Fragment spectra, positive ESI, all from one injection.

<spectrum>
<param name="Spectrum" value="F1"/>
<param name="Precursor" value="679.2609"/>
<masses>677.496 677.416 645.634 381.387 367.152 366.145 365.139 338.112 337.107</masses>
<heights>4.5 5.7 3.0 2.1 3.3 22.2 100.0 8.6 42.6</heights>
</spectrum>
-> Tentative formulas, best first: C33H43O15+ (77% of fragment height). It comes off at 9.3 min.

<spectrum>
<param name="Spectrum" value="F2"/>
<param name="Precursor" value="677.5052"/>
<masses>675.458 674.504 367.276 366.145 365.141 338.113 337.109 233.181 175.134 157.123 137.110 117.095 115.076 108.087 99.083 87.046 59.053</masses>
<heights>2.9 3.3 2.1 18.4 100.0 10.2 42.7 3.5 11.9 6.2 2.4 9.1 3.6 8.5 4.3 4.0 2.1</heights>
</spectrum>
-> Tentative composition C37H70N2NaO7+. A better scan would help confirm this. It comes off at 9.0 min.

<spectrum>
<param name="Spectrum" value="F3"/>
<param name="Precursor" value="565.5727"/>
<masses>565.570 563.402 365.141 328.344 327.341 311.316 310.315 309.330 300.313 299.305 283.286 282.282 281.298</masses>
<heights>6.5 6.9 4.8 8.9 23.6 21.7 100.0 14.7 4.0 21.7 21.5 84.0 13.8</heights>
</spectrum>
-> Ion formula C36H73N2O2+; adduct and structure open. Likely class: Fatty Acyls. Estimated probability 1.00. It comes off at 9.7 min.
Assigned peaks: 565.570 C36H73N2O2+ precursor; 327.341 C20H43N2O+; 309.330 C20H41N2+; 299.305 C18H39N2O+; 282.282 C18H36NO+; 281.298 C18H37N2+

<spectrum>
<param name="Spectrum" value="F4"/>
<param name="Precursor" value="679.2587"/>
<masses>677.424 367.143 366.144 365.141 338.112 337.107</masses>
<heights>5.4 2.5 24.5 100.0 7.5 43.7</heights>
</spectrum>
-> Tentative formulas, best first: C33H43O15+ (92% of fragment height); C31H44NaO15+ (92% of fragment height). It comes off at 9.9 min.

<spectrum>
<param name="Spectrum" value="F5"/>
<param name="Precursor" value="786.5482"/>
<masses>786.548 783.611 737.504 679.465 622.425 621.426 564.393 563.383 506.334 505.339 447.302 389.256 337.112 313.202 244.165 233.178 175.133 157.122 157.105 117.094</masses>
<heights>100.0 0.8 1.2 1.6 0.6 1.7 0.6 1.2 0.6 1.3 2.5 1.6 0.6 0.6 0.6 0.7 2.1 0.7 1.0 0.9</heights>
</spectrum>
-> A weak lead: PC O-36:6, C44H78NO7P, [M+Na]+. This ion alone may not settle the call. Estimated probability 0.63. It comes off at 9.6 min.
Assigned peaks: 786.548 C44H78NNaO7P+ precursor; 244.165 C14H23NNaO+; 175.133 C9H19O3+; 157.122 C9H17O2+

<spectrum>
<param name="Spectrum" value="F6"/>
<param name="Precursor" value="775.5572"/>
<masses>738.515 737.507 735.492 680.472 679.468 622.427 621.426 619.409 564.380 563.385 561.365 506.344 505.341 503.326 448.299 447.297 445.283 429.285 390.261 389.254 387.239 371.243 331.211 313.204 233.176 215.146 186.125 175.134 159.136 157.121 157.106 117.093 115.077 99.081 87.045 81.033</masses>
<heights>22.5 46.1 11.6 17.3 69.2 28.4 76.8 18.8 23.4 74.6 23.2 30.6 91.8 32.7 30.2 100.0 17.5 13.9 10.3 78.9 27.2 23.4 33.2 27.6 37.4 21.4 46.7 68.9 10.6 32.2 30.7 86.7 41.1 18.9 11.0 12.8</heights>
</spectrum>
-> Low-mass fragments fit 117.093 C6H13O2+, 115.077 C6H11O2+, 87.045 C4H7O2+. It comes off at 9.6 min.

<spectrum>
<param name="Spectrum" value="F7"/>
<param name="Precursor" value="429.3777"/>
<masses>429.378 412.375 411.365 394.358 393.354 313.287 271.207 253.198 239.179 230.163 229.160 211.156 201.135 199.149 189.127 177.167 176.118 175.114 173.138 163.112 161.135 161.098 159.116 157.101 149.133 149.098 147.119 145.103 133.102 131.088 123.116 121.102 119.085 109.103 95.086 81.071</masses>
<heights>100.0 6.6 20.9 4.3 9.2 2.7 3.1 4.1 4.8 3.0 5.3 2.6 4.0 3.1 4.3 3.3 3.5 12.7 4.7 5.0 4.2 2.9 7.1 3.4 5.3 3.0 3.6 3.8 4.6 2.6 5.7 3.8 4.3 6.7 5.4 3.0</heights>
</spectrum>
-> Ion C29H49O2+, likely [M+H]+ of C29H48O2; structure open. Likely class: Steroids and steroid derivatives. Estimated probability 0.85. It comes off at 9.4 min.
Chance of each structure for C29H48O2 [M+H]+: CCC(CCC(C)C1CCC2C3C(=O)C=C4CC(O)CCC4(C)C3CCC12C)C(C)C: 0.23; 6alpha-hydroxystigmast-4-en-3-one, CCC(CCC(C)C1CCC2C3CC(O)C4=CC(=O)CCC4(C)C3CCC12C)C(C)C: 0.10; CCC(CCC(C)C1CCC2C3C(C=O)=C4CC(O)CCC4(C)C3CCC12C)C(C)C: 0.05; something else: 0.62
Assigned peaks: 429.378 C29H49O2+ precursor; 411.365 C29H47O+; 393.354 C29H45+; 313.287 C23H37+; 271.207 C19H27O+; 229.160 C16H21O+; 199.149 C15H19+; 189.127 C13H17O+; 175.114 C12H15O+; 163.112 C11H15O+; 161.098 C11H13O+; 159.116 C12H15+; 157.101 C12H13+; 149.133 C11H17+; 149.098 C10H13O+; 145.103 C11H13+; 133.102 C10H13+; 123.116 C9H15+; 121.102 C9H13+; 119.085 C9H11+; 109.103 C8H13+; 95.086 C7H11+; 81.071 C6H9+

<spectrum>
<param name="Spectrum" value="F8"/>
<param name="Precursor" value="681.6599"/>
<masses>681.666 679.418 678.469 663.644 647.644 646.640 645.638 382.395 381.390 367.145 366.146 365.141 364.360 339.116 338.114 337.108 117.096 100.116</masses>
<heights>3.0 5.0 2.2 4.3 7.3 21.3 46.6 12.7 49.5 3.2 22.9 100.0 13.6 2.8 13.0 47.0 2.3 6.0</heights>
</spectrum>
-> Tentative composition C42H85N2O4+. A better scan would help confirm this. It comes off at 9.1 min.

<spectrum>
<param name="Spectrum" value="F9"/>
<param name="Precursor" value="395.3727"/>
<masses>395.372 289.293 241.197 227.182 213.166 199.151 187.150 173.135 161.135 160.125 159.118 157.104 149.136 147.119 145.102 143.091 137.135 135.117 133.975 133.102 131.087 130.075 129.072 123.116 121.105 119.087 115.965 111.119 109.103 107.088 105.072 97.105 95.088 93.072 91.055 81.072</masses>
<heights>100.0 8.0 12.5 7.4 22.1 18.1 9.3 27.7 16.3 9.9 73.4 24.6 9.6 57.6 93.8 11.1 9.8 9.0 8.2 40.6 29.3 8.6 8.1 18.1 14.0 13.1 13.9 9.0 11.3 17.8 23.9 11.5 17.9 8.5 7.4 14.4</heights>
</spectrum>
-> Tentative composition C29H47+. Likely class: Steroids and steroid derivatives. A better scan would help confirm this. Estimated probability 0.85. It comes off at 9.2 min.
Chance of each structure: Ikshusterol, CCC(CCC(C)C1CCC2C3C(O)C=C4CC(O)CCC4(C)C3CCC12C)C(C)C as [M+H-2H2O]+: 0.15; Stigmast-4-ene-3,6-diol, CCC(CCC(C)C1CCC2C3CC(O)C4=CC(O)CCC4(C)C3CCC12C)C(C)C as [M+H-2H2O]+: 0.04; CCC(CCC(C)C1CCC2C3C=CC4=CC=CCC4(C)C3CCC12C)C(C)C as [M+H]+: 0.03; something else: 0.78
Assigned peaks: 395.372 C29H47+ precursor; 289.293 C21H37+; 241.197 C18H25+; 227.182 C17H23+; 213.166 C16H21+; 187.150 C14H19+; 173.135 C13H17+; 161.135 C12H17+; 159.118 C12H15+; 147.119 C11H15+; 145.102 C11H13+; 135.117 C10H15+; 133.102 C10H13+; 131.087 C10H11+; 123.116 C9H15+; 119.087 C9H11+; 109.103 C8H13+; 105.072 C8H9+; 95.088 C7H11+; 93.072 C7H9+; 91.055 C7H7+

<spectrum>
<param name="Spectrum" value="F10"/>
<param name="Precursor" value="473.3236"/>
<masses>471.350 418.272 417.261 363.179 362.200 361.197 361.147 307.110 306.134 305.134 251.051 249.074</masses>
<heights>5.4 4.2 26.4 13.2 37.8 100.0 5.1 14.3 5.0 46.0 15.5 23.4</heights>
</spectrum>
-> Ion C29H46O3P+, likely [M+H]+ of C29H45O3P; structure open. A better scan would help confirm this. Estimated probability 0.73. It comes off at 9.3 min.
Chance of each structure for C29H45O3P [M+H]+: CC(C)(C)c1ccc(OP(C)(=O)Oc2ccc(C(C)(C)C)cc2C(C)(C)C)c(C(C)(C)C)c1: 0.18; bis(2,4-ditert-butylphenyl) methyl phosphite, COP(Oc1ccc(C(C)(C)C)cc1C(C)(C)C)Oc1ccc(C(C)(C)C)cc1C(C)(C)C: 0.10; Cc1cc(C(C)(C)C)c(OP(O)Oc2ccc(C(C)(C)C)cc2C(C)(C)C)c(C(C)(C)C)c1: 0.08; something else: 0.64
Assigned peaks: 417.261 C25H38O3P+; 361.197 C21H30O3P+; 305.134 C17H22O3P+

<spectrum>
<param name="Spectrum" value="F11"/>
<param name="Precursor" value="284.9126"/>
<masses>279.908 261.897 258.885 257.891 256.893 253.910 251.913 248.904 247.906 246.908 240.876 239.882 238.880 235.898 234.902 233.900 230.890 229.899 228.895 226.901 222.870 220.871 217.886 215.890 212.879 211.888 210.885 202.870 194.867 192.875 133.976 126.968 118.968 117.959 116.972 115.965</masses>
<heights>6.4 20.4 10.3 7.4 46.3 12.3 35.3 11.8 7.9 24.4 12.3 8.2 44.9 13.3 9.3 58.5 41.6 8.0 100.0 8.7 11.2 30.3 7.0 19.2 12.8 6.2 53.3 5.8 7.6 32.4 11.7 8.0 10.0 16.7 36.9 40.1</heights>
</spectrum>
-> Likely inorganic or metal-containing ion. Estimated probability 0.80. It comes off at 10.4 min.

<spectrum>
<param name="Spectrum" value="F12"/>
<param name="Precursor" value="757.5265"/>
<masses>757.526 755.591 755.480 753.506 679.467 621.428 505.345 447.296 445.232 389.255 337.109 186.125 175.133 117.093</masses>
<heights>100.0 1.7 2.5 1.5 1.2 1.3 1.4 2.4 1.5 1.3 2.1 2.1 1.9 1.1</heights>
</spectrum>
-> Tentative composition C42H75N2NaO6P+. This ion alone may not settle the call. Estimated probability 0.83. It comes off at 9.3 min.
Assigned peaks: 757.526 C42H75N2NaO6P+ precursor; 186.125 C11H17NNa+; 175.133 C9H19O3+; 117.093 C6H13O2+

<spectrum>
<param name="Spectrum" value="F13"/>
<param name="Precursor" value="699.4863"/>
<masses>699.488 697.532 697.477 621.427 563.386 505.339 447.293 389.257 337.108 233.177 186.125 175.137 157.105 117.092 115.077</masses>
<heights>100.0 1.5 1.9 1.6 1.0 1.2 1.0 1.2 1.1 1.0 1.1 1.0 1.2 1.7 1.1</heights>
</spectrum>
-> Tentative composition C38H69NO8P+. What was isolated is the M+1 isotope of that ion. It comes off at 9.0 min.

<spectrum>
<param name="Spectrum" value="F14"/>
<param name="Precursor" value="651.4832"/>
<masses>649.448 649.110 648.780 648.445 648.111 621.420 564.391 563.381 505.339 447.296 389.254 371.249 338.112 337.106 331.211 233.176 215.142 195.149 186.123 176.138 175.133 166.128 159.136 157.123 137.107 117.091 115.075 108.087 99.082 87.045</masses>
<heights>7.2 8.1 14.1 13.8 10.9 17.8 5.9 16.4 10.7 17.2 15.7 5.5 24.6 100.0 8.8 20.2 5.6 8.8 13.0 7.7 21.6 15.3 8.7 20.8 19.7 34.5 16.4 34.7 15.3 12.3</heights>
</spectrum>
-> Low-mass fragments fit 99.082 C6H11O+, 87.045 C4H7O2+. It comes off at 11.2 min.

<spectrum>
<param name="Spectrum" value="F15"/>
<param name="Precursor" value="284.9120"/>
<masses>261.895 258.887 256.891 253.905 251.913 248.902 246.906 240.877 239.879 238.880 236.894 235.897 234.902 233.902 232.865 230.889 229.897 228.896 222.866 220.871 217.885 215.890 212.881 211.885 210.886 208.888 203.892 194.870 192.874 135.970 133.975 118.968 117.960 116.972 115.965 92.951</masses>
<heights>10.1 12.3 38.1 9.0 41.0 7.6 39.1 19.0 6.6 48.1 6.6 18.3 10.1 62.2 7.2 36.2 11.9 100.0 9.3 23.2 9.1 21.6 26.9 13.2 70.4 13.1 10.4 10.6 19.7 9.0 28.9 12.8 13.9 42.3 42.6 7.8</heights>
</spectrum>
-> Likely inorganic or metal-containing ion. Estimated probability 0.80. It comes off at 10.9 min.

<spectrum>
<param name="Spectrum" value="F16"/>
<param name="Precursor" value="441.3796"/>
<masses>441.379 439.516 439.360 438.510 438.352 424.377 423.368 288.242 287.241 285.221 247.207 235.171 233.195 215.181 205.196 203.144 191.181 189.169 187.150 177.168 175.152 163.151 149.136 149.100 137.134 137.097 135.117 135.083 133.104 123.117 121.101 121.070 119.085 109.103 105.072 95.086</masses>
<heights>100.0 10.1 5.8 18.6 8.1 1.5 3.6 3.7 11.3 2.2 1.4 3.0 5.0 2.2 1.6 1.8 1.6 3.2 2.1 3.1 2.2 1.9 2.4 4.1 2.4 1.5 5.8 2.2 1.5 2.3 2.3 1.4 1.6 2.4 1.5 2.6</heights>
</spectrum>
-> Neutral losses: H2O to 423.368. Low-mass fragments fit 137.134 C10H17+, 95.086 C7H11+. It comes off at 8.9 min.

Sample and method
Organism or sample type: Homo sapiens
Mass spectrometer: maXis
Preparation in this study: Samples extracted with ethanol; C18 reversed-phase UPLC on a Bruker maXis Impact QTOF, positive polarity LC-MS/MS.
Clinical group: healthy late preterm infant
Material: skin swab
Method: C18 RP-UPLC maXis Impact positive mode
Tags: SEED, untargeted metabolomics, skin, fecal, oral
